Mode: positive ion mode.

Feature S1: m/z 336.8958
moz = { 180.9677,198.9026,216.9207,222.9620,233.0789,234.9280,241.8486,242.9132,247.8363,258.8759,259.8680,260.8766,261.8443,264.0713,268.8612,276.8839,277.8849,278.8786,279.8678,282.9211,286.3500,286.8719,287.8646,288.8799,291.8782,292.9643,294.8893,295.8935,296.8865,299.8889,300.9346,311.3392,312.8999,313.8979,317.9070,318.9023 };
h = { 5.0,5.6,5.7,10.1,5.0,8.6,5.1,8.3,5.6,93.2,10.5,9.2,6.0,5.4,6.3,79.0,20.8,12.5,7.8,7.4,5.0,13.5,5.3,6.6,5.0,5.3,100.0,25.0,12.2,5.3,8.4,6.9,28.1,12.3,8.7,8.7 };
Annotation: Likely inorganic or metal-containing ion. It comes off at 748 s.

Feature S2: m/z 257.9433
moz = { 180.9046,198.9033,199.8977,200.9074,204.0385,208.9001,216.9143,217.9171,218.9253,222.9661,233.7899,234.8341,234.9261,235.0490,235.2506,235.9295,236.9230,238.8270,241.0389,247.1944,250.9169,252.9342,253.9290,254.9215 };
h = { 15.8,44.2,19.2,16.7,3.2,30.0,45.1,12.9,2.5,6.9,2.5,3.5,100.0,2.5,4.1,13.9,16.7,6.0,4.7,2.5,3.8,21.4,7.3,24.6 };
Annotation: Likely inorganic or metal-containing ion. It comes off at 749 s.

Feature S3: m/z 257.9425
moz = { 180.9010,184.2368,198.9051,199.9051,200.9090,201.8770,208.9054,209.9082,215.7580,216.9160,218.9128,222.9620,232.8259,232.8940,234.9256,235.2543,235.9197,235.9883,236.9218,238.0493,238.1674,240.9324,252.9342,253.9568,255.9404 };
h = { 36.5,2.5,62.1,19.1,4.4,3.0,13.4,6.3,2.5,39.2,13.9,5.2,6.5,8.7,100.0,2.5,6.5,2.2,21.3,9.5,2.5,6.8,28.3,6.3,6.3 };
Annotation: Likely inorganic or metal-containing ion. It comes off at 751 s.

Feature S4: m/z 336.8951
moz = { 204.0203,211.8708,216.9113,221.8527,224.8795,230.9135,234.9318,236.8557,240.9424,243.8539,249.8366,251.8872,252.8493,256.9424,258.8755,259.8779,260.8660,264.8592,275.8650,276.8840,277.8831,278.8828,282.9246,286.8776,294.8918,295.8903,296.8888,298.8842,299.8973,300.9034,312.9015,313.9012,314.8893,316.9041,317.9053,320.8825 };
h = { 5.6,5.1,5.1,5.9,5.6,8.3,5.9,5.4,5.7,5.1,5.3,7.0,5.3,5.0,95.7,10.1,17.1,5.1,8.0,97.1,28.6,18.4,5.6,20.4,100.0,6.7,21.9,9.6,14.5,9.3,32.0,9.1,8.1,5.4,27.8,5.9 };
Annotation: Likely inorganic or metal-containing ion. It comes off at 754 s.

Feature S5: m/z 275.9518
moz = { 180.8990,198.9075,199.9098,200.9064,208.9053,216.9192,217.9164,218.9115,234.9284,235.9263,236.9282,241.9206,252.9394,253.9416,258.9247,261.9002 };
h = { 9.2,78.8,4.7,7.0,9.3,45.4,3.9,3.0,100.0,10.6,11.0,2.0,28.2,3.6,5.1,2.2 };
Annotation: Likely inorganic or metal-containing ion. It comes off at 755 s.

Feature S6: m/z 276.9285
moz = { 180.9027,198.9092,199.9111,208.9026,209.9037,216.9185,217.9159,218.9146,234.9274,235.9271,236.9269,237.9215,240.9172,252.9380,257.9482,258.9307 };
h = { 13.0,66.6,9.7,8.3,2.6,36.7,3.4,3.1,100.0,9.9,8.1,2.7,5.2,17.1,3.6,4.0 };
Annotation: Likely inorganic or metal-containing ion. It comes off at 756 s.

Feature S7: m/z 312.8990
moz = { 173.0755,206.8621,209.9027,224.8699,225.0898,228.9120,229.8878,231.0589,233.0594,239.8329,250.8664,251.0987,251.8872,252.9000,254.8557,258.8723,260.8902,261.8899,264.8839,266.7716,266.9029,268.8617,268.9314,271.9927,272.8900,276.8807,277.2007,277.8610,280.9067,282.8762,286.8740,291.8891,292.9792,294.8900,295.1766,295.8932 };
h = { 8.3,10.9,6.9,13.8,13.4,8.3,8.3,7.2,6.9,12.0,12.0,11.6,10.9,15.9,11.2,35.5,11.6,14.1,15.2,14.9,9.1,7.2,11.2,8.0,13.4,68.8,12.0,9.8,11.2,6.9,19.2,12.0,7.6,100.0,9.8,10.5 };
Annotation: Likely inorganic or metal-containing ion. It comes off at 762 s.

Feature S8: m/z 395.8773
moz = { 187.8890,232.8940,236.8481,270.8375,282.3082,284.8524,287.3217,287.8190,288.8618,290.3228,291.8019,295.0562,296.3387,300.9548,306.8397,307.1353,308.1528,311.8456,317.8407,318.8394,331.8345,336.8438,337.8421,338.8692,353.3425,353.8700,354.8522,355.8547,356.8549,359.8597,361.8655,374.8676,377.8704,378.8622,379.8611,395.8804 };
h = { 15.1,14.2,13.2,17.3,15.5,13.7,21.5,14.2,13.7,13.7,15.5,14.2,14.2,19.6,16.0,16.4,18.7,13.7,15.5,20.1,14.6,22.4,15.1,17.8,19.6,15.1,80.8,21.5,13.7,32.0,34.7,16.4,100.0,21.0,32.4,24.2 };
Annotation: Likely inorganic or metal-containing ion. It comes off at 763 s.

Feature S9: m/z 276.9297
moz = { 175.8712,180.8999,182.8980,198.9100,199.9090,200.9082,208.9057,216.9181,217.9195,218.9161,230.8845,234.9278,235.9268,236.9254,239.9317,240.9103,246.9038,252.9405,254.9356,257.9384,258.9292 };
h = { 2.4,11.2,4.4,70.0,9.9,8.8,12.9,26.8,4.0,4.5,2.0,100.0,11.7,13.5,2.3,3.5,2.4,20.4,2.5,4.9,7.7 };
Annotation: Likely inorganic or metal-containing ion. It comes off at 764 s.

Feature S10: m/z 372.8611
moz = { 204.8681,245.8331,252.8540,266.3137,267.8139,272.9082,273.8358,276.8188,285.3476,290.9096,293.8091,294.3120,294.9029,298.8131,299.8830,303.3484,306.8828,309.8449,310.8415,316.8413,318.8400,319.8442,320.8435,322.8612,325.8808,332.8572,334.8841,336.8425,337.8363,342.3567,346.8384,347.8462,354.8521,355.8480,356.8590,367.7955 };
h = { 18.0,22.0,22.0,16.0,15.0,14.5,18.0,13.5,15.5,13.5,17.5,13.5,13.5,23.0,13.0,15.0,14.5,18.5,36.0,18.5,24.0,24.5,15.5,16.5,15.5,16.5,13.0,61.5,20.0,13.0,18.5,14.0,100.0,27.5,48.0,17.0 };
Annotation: Likely inorganic or metal-containing ion. It comes off at 764 s.

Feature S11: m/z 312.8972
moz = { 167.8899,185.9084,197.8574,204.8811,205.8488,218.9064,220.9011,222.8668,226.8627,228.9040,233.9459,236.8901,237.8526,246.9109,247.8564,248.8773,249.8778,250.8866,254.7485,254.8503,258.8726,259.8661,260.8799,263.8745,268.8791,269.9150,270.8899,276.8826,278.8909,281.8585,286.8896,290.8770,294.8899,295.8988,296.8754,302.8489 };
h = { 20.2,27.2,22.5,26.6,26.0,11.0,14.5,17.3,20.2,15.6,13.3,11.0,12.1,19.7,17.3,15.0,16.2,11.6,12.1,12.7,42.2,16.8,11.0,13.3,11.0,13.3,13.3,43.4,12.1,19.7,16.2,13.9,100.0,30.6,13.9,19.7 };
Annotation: Likely inorganic or metal-containing ion. It comes off at 774 s.

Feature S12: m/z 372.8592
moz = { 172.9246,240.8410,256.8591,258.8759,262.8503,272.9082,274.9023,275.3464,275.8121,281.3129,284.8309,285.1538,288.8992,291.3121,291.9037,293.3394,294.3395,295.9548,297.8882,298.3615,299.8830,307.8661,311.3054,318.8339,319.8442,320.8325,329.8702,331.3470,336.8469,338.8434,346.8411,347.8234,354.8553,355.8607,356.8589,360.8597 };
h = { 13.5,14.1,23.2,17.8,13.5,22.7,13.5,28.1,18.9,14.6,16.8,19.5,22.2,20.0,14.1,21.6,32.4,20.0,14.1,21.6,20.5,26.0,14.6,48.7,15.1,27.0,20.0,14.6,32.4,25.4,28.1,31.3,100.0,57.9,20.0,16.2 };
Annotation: Likely inorganic or metal-containing ion. It comes off at 775 s.

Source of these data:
Sample origin: Cyanobacteria
Mass spectrometer: microTOF LC
Preparation in this study: Crude extracts and 75% and 100% MeOH fractions after C8 chromatography; analysed by LC-MS on a microTOF LC instrument.
Material: culture extract
Setting: freshwater
Method: microTOF LC
Study: Freshwater Cyanobacteria Crudes and Fractions University of Hawaii at Manoa
